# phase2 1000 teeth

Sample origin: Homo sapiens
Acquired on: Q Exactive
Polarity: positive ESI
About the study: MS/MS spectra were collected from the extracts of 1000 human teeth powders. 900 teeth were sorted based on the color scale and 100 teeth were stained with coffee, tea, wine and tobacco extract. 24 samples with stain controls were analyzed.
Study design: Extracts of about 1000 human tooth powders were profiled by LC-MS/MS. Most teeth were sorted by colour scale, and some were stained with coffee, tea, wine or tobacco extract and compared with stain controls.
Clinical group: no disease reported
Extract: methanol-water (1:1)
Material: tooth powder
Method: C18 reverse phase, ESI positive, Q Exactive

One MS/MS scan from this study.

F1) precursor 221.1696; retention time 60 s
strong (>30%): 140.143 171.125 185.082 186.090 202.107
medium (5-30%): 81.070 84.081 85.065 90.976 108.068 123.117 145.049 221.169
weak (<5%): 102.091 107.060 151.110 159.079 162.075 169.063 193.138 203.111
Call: Formula: undetermined. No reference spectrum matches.
